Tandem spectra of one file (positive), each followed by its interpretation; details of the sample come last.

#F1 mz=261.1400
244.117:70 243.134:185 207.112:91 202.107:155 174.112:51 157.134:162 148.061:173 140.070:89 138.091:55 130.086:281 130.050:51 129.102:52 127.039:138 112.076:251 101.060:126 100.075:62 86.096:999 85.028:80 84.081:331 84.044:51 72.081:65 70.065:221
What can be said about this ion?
Fragments with one fitting formula: 157.134 C8H17N2O+, 86.096 C5H12N+, 84.081 C5H10N+, 84.044 C4H6NO+, 72.081 C4H10N+, 70.065 C4H8N+. Possible markers: 86.096 (leucine or isoleucine immonium), 84.081 (lysine or pipecolate immonium), 70.065 (proline immonium). Formula: undetermined. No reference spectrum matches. Retention time: 26 s.

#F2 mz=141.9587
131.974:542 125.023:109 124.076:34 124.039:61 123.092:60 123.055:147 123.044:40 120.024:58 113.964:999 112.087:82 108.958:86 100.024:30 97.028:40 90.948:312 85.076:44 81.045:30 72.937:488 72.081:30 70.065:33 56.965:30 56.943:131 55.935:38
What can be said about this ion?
Likely inorganic or metal-containing ion. (p = 0.80). Retention time: 26 s.

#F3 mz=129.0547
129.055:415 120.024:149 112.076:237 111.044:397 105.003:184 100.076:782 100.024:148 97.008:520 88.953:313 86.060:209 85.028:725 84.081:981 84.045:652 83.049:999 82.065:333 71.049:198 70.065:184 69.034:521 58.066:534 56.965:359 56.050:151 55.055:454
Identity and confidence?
Precursor loses H2O to 111.044, CH2O2 to 83.049, C2H4O2 to 69.034, C2H2O3 to 55.055. Fragments with one fitting formula: 111.044 C6H7O2+, 85.028 C4H5O2+, 84.045 C4H6NO+, 83.049 C5H7O+, 71.049 C4H7O+, 69.034 C4H5O+, 56.050 C3H6N+, 55.055 C4H7+. Possible markers: 84.045 (glutamate or glutamine fragment). Formula: undetermined. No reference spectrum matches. Retention time: 27 s.

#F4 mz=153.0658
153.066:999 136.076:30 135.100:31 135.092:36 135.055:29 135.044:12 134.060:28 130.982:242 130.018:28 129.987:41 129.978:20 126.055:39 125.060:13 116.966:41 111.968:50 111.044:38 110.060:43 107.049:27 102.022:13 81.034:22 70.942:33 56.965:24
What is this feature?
C7H9N2O2+; most likely C7H8N2O2 as [M+H]+. No structure assigned. Retention time: 27 s.

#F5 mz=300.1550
300.156:114[C13H22N3O5+ precursor] 242.138:68[C12H20NO4+ (CH2N2O lost)] 213.123:321[C10H17N2O3+ (C3H5NO2 lost)] 185.092:505[C8H13N2O3+ (C5H9NO2 lost)] 169.036:95 158.101:24 157.097:888[C7H13N2O2+ (C6H9NO3 lost)] 139.087:52[C7H11N2O+ (C6H11NO4 lost)] 116.071:230[C5H10NO2+ (C8H12N2O3 lost)] 98.060:23 84.081:44[C5H10N+] 72.081:50[C4H10N+] 70.065:999[C4H8N+] 60.045:71[C2H6NO+]
Which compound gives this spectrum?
[M+H]+ of C13H21N3O5; probably Ser-Pro-Pro, NC(CO)C(=O)N1CCCC1C(=O)N1CCCC1C(=O)O or a near isomer. Class: Polypeptides. (p = 0.76). Retention time: 27 s.
Candidates for C13H21N3O5 [M+H]+, with the chance of each: Ser-Pro-Pro, NC(CO)C(=O)N1CCCC1C(=O)N1CCCC1C(=O)O: 76%; something else: 24%

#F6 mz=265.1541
167.090:28 166.086:613[C9H12NO2+ (C5H9NO lost)] 149.060:26 131.049:32 121.084:31 120.081:999[C8H10N+ (C6H11NO3 lost)] 100.076:230[C5H10NO+ (C9H11NO2 lost)]
What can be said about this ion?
[M+H]+ of C14H20N2O3; a weak lead is 2-(5-aminopentanoylamino)-3-phenylpropanoic acid, NCCCCC(=O)NC(Cc1ccccc1)C(=O)O or something close to it. Class: Carboxylic acids and derivatives. (p = 0.52). Retention time: 29 s.
Candidates for C14H20N2O3 [M+H]+, with the chance of each: 2-(5-aminopentanoylamino)-3-phenylpropanoic acid, NCCCCC(=O)NC(Cc1ccccc1)C(=O)O: 24%; 2-(4-aminopentanoylamino)-3-phenylpropanoic acid, CC(N)CCC(=O)NC(Cc1ccccc1)C(=O)O: 11%; 2-[(4-amino-2-methylbutanoyl)amino]-3-phenylpropanoic acid, CC(CCN)C(=O)NC(Cc1ccccc1)C(=O)O: 4%; something else: 61%

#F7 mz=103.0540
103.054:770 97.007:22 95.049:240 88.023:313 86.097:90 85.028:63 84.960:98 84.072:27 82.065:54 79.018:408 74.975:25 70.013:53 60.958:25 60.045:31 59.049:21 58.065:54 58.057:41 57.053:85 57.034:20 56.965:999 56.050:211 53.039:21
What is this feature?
Composition C8H7+; not identified further. A better scan would help confirm this. Retention time: 29 s.

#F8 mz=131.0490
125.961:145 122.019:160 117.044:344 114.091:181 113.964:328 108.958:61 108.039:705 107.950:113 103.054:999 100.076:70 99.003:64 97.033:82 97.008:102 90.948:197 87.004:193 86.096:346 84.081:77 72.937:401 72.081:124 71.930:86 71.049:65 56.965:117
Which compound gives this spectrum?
Precursor loses CO to 103.054. Fragments with one fitting formula: 103.054 C8H7+, 84.081 C5H10N+. Formula: undetermined. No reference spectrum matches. Retention time: 29 s.

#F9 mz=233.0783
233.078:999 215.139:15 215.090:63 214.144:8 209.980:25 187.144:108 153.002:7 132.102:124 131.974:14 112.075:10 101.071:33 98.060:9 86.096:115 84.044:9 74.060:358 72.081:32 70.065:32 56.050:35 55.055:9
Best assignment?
Fragments with one fitting formula: 101.071 C4H9N2O+, 86.096 C5H12N+, 74.060 C3H8NO+, 72.081 C4H10N+, 70.065 C4H8N+, 56.050 C3H6N+. Possible markers: 86.096 (leucine or isoleucine immonium). Formula: undetermined. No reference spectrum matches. Retention time: 30 s.

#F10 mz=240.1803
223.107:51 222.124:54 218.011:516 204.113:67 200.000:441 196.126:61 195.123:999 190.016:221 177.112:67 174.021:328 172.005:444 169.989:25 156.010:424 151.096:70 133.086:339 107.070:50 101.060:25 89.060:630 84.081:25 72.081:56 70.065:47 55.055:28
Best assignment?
Composition C10H26NO5+; not identified further. A better scan would help confirm this. Much of the strong signal is not assigned to this ion. Retention time: 30 s.

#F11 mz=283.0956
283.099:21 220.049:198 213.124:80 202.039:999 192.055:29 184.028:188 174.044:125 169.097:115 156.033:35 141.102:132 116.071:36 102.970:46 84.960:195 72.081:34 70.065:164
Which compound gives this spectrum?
Likely calcium adduct ion: CaC11H19N2O4+. (p = 0.77). Retention time: 31 s.

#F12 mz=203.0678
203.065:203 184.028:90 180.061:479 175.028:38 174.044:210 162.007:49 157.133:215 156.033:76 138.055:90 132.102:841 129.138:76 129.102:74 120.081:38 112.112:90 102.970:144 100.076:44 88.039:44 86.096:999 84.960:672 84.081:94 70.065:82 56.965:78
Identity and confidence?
Fragments with one fitting formula: 138.055 C7H8NO2+, 86.096 C5H12N+, 84.081 C5H10N+, 70.065 C4H8N+. Possible markers: 86.096 (leucine or isoleucine immonium). Formula: undetermined. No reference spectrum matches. Retention time: 31 s.

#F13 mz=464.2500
464.251:107[C22H34N5O6+ precursor] 349.187:87[C17H25N4O4+ (C5H9NO2 lost)] 311.178:50 310.175:703[C15H24N3O4+ (C7H10N2O2 lost)] 270.144:49[C12H20N3O4+ (C10H14N2O2 lost)] 252.134:298[C12H18N3O3+] 224.139:43[C11H18N3O2+] 214.127:29 213.123:501[C10H17N2O3+] 195.112:166[C10H15N2O2+] 173.092:56[C7H13N2O3+] 167.118:56[C9H15N2O+] 156.085:22 155.081:999[C7H11N2O2+] 127.087:762[C6H11N2O+] 126.055:144[C6H8NO2+] 116.070:92[C5H10NO2+] 98.060:86[C5H8NO+] 70.065:564[C4H8N+]
Best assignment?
[M+H]+ of C22H33N5O6; probably NCC(=O)N1CCCC1C(=O)N1CCCC1C(=O)N1CCCC1C(=O)N1CCCC1C(=O)O or a near isomer. Class: Polypeptides. (p = 0.75). Retention time: 31 s.
Candidates for C22H33N5O6 [M+H]+, with the chance of each: NCC(=O)N1CCCC1C(=O)N1CCCC1C(=O)N1CCCC1C(=O)N1CCCC1C(=O)O: 75%; something else: 25%

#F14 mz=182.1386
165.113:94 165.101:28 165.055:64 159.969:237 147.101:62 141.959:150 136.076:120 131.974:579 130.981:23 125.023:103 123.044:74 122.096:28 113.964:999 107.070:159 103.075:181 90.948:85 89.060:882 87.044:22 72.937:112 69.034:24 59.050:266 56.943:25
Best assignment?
C7H20NO4+; most likely C7H16O4 as [M+NH4]+. No structure assigned. Much of the strong signal is not assigned to this ion. Retention time: 32 s.

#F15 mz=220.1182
220.118:313[C9H18NO5+ precursor] 202.107:313[C9H16NO4+ (H2O lost)] 202.038:89 184.097:266[C9H14NO3+ (2 H2O lost)] 174.132:69 173.128:420 172.953:139 142.086:72[C7H12NO2+ (C2H6O3 lost)] 133.105:74 132.102:720[C6H14NO2+ (C3H4O3 lost)] 124.076:92[C7H10NO+ (C2H8O4 lost)] 122.058:365 116.034:139[C4H6NO3+ from *C(=O)NCCC(=O)O] 103.075:89[C5H11O2+ from *C(O)C(C)(C)CO] 98.024:68[C4H4NO2+ (C5H14O3 lost)] 90.055:999[C3H8NO2+ (C6H10O3 lost)] 87.055:62 86.096:606[C5H12N+ (C4H6O5 lost)] 85.065:71[C5H9O+ (C4H9NO4 lost)] 72.045:83[C3H6NO+ (C6H12O4 lost)] 70.065:154[C4H8N+ (C5H10O5 lost)] 60.045:827[C2H6NO+ (C7H12O4 lost)]
Best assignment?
Likely pantothenic acid, CC(C)(CO)C(O)C(=O)NCCC(=O)O (C9H17NO5, [M+H]+). (p = 0.82). Retention time: 32 s.
Candidates for C9H17NO5 [M+H]+, with the chance of each: pantothenic acid, CC(C)(CO)C(O)C(=O)NCCC(=O)O: 82%; something else: 18%

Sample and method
Source: Homo sapiens
Mass spectrometer: Q Exactive
Material: saliva
Extract: 80% methanol
Time: waking
Study: SEED - Saliva Dataset
